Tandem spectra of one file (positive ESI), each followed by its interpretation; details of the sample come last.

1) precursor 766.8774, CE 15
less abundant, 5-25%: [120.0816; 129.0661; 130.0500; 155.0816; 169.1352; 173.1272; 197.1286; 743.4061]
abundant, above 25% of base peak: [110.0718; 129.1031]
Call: Fragments with one fitting formula: 130.0500 C5H8NO3+, 129.1031 C6H13N2O+, 129.0661 C5H9N2O2+, 120.0816 C8H10N+. Often a marker: 120.0816 (phenylalanine immonium); isomers are possible. No formula scored well. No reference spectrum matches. The spectrum may be mixed. Eluted at 9.9 min.

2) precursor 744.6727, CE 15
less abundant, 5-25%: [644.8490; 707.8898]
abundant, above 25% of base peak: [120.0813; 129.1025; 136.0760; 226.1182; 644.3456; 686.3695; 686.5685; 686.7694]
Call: Fragments with one fitting formula: 136.0760 C8H10NO+, 129.1025 C6H13N2O+, 120.0813 C8H10N+. Often a marker: 136.0760 (tyrosine immonium), 120.0813 (phenylalanine immonium); isomers are possible. No formula scored well. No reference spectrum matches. The spectrum may be mixed. Eluted at 10.0 min.

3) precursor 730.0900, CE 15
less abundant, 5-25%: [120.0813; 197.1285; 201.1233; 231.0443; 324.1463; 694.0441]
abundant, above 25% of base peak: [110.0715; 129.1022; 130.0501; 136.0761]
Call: Fragments with one fitting formula: 136.0761 C8H10NO+, 130.0501 C5H8NO3+, 120.0813 C8H10N+. Often a marker: 136.0761 (tyrosine immonium), 120.0813 (phenylalanine immonium); isomers are possible. No formula scored well. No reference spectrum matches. The spectrum may be mixed. Eluted at 9.8 min.

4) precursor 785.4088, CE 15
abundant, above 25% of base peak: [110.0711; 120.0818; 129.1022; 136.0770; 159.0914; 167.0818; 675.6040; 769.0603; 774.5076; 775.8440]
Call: Fragments with one fitting formula: 159.0914 C10H11N2+, 120.0818 C8H10N+, 110.0711 C5H8N3+. Often a marker: 159.0914 (tryptophan immonium), 120.0818 (phenylalanine immonium), 110.0711 (histidine immonium); isomers are possible. No formula scored well. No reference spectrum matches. The spectrum may be mixed. Eluted at 10.3 min.

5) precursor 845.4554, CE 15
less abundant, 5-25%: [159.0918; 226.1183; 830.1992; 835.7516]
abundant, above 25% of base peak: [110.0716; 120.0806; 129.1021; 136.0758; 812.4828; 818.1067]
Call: Fragments with one fitting formula: 159.0918 C10H11N2+, 120.0806 C8H10N+. Often a marker: 159.0918 (tryptophan immonium), 120.0806 (phenylalanine immonium); isomers are possible. No formula scored well. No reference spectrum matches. The spectrum may be mixed. Eluted at 10.3 min.

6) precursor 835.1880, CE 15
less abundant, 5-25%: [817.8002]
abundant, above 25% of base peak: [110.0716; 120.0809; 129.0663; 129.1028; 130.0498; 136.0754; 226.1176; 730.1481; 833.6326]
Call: Fragments with one fitting formula: 130.0498 C5H8NO3+, 129.1028 C6H13N2O+, 129.0663 C5H9N2O2+, 120.0809 C8H10N+. Often a marker: 120.0809 (phenylalanine immonium); isomers are possible. No formula scored well. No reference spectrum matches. The spectrum may be mixed. Eluted at 10.3 min.

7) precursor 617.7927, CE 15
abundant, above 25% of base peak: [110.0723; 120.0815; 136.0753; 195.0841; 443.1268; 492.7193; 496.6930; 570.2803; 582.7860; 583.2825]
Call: Fragments with one fitting formula: 120.0815 C8H10N+. Often a marker: 120.0815 (phenylalanine immonium); isomers are possible. No formula scored well. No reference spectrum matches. The spectrum may be mixed. Eluted at 9.2 min.

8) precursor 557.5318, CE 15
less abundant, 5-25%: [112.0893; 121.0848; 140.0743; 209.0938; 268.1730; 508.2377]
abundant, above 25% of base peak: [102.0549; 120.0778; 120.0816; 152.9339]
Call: Fragments with one fitting formula: 120.0816 C8H10N+, 102.0549 C4H8NO2+. Often a marker: 120.0816 (phenylalanine immonium); isomers are possible. No formula scored well. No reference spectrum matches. The spectrum may be mixed. Eluted at 9.1 min.

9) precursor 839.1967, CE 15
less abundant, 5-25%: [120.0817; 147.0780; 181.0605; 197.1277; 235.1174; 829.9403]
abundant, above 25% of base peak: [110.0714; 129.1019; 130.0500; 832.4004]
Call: Fragments with one fitting formula: 130.0500 C5H8NO3+, 120.0817 C8H10N+, 110.0714 C5H8N3+. Often a marker: 120.0817 (phenylalanine immonium), 110.0714 (histidine immonium); isomers are possible. No formula scored well. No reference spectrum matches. The spectrum may be mixed. Eluted at 9.9 min.

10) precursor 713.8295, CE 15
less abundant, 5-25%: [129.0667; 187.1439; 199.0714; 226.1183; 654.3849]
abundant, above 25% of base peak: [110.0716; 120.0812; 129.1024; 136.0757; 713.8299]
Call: Fragments with one fitting formula: 120.0812 C8H10N+. Often a marker: 120.0812 (phenylalanine immonium); isomers are possible. No formula scored well. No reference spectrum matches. The spectrum may be mixed. Eluted at 10.0 min.

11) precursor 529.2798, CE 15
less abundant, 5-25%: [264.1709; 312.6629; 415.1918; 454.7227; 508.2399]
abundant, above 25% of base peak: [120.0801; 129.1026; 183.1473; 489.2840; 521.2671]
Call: Fragments with one fitting formula: 129.1026 C6H13N2O+, 120.0801 C8H10N+. Often a marker: 120.0801 (phenylalanine immonium); isomers are possible. No formula scored well. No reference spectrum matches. The spectrum may be mixed. Eluted at 9.0 min.

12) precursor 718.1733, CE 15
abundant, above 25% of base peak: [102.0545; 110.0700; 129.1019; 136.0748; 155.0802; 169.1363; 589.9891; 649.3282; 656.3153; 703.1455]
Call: Fragments with one fitting formula: 102.0545 C4H8NO2+. No formula scored well. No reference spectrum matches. The spectrum may be mixed. Eluted at 9.6 min.

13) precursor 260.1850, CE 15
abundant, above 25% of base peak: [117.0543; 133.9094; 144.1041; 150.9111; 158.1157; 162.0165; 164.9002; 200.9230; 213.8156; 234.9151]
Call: Fragments with one fitting formula: 117.0543 C5H9O3+. No formula scored well. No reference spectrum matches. Eluted at 8.4 min.

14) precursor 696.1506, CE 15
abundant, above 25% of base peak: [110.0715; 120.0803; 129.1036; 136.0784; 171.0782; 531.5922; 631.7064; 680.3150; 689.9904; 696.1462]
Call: Fragments with one fitting formula: 120.0803 C8H10N+. Often a marker: 120.0803 (phenylalanine immonium); isomers are possible. No formula scored well. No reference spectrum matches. The spectrum may be mixed. Eluted at 9.5 min.

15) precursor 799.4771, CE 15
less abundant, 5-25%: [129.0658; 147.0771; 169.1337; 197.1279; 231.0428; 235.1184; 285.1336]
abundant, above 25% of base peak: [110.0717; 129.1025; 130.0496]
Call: Fragments with one fitting formula: 130.0496 C5H8NO3+, 129.1025 C6H13N2O+, 129.0658 C5H9N2O2+. No formula scored well. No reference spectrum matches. The spectrum may be mixed. Eluted at 9.8 min.

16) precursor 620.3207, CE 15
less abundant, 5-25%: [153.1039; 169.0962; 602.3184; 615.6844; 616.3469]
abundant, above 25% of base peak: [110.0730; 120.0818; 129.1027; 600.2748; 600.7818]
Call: Fragments with one fitting formula: 129.1027 C6H13N2O+, 120.0818 C8H10N+. Often a marker: 120.0818 (phenylalanine immonium); isomers are possible. No formula scored well. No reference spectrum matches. The spectrum may be mixed. Eluted at 9.3 min.

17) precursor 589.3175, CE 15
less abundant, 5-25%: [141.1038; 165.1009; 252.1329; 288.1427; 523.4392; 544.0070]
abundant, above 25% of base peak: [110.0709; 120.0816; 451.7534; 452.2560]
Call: Fragments with one fitting formula: 120.0816 C8H10N+, 110.0709 C5H8N3+. Often a marker: 120.0816 (phenylalanine immonium), 110.0709 (histidine immonium); isomers are possible. No formula scored well. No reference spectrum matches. The spectrum may be mixed. Eluted at 9.3 min.

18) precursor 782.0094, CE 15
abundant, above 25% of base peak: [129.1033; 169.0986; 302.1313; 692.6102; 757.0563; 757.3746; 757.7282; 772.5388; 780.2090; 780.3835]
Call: Fragments with one fitting formula: 129.1033 C6H13N2O+. No formula scored well. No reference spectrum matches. The spectrum may be mixed. Eluted at 9.5 min.

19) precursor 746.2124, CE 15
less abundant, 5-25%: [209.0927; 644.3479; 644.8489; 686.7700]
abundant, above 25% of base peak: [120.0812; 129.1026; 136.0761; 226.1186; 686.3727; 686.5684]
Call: Likely multiply charged ion. This ion alone may not settle the call. (p = 0.90) The spectrum may be mixed. Eluted at 10.1 min.

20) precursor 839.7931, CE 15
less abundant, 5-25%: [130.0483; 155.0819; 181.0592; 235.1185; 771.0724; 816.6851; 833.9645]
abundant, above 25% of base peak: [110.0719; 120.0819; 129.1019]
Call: Fragments with one fitting formula: 155.0819 C7H11N2O2+. No formula scored well. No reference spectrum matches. The spectrum may be mixed. Eluted at 10.2 min.

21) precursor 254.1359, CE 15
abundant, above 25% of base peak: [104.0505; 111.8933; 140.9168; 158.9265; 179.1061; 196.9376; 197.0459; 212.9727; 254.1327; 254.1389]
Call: Losses from the precursor: C2H5NO2 to 179.1061. No formula scored well. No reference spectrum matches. Eluted at 9.0 min.

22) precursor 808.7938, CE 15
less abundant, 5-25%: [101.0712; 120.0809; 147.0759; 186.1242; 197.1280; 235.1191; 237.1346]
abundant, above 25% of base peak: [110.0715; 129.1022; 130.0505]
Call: Fragments with one fitting formula: 147.0759 C5H11N2O3+, 130.0505 C5H8NO3+, 120.0809 C8H10N+, 101.0712 C4H9N2O+. No formula scored well. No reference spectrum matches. The spectrum may be mixed. Eluted at 9.8 min.

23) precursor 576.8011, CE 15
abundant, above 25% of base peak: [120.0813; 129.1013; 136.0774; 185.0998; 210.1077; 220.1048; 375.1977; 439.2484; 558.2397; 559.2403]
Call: Fragments with one fitting formula: 120.0813 C8H10N+. Often a marker: 120.0813 (phenylalanine immonium); isomers are possible. No formula scored well. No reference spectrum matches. The spectrum may be mixed. Eluted at 10.3 min.

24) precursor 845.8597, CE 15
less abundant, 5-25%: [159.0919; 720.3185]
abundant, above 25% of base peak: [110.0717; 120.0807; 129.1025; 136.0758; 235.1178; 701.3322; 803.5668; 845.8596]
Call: Fragments with one fitting formula: 159.0919 C10H11N2+, 129.1025 C6H13N2O+, 120.0807 C8H10N+. Often a marker: 159.0919 (tryptophan immonium), 120.0807 (phenylalanine immonium); isomers are possible. No formula scored well. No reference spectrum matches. The spectrum may be mixed. Eluted at 10.1 min.

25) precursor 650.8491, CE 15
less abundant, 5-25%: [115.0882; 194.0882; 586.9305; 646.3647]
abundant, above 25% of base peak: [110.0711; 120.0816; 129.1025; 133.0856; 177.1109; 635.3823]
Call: Fragments with one fitting formula: 129.1025 C6H13N2O+, 120.0816 C8H10N+, 110.0711 C5H8N3+. Often a marker: 120.0816 (phenylalanine immonium), 110.0711 (histidine immonium); isomers are possible. No formula scored well. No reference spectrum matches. The spectrum may be mixed. Eluted at 9.6 min.

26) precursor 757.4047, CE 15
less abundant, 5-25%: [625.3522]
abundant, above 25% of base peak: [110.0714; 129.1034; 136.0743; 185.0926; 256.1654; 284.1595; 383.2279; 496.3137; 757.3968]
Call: Fragments with one fitting formula: 110.0714 C5H8N3+. Often a marker: 110.0714 (histidine immonium); isomers are possible. No formula scored well. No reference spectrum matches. The spectrum may be mixed. Eluted at 9.6 min.

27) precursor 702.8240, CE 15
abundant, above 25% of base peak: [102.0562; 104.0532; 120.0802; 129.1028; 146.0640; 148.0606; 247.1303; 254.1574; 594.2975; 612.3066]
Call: Fragments with one fitting formula: 129.1028 C6H13N2O+, 120.0802 C8H10N+. Often a marker: 120.0802 (phenylalanine immonium); isomers are possible. No formula scored well. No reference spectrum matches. The spectrum may be mixed. Eluted at 9.5 min.

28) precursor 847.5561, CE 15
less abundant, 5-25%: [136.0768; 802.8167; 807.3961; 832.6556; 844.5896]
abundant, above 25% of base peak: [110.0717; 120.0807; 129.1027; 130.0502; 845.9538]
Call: Fragments with one fitting formula: 136.0768 C8H10NO+, 130.0502 C5H8NO3+, 129.1027 C6H13N2O+, 120.0807 C8H10N+. Often a marker: 136.0768 (tyrosine immonium), 120.0807 (phenylalanine immonium); isomers are possible. No formula scored well. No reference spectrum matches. The spectrum may be mixed. Eluted at 9.9 min.

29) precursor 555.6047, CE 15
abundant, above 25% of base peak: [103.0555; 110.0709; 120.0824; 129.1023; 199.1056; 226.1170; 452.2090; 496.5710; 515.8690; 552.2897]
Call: Fragments with one fitting formula: 110.0709 C5H8N3+. Often a marker: 110.0709 (histidine immonium); isomers are possible. No formula scored well. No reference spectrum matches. The spectrum may be mixed. Eluted at 8.4 min.

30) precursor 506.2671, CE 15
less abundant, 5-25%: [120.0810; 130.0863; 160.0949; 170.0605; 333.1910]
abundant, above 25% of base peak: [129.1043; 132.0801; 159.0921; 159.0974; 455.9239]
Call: Fragments with one fitting formula: 159.0921 C10H11N2+, 120.0810 C8H10N+. Often a marker: 159.0921 (tryptophan immonium), 120.0810 (phenylalanine immonium); isomers are possible. No formula scored well. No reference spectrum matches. The spectrum may be mixed. Eluted at 8.3 min.

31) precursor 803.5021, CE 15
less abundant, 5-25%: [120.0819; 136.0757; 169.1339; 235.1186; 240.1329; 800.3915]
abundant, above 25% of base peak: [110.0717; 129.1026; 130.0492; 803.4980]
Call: Fragments with one fitting formula: 129.1026 C6H13N2O+. No formula scored well. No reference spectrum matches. The spectrum may be mixed. Eluted at 9.8 min.

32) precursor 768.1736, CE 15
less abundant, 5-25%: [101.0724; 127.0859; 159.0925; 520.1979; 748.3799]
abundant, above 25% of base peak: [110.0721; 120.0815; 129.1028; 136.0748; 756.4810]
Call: Fragments with one fitting formula: 129.1028 C6H13N2O+, 120.0815 C8H10N+. Often a marker: 120.0815 (phenylalanine immonium); isomers are possible. No formula scored well. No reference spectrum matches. The spectrum may be mixed. Eluted at 10.2 min.

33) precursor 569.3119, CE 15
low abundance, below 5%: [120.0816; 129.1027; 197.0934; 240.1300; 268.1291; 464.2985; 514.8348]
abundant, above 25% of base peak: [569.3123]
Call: Fragments with one fitting formula: 129.1027 C6H13N2O+, 120.0816 C8H10N+. Often a marker: 120.0816 (phenylalanine immonium); isomers are possible. No formula scored well. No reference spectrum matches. Eluted at 9.0 min.

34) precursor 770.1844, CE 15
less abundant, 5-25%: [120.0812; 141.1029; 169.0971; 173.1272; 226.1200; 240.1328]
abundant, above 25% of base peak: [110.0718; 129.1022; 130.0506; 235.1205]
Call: Fragments with one fitting formula: 141.1029 C7H13N2O+, 130.0506 C5H8NO3+, 120.0812 C8H10N+. Often a marker: 120.0812 (phenylalanine immonium); isomers are possible. No formula scored well. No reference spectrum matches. The spectrum may be mixed. Eluted at 9.9 min.

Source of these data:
Acquired on: Waters SYNAPT G2-S
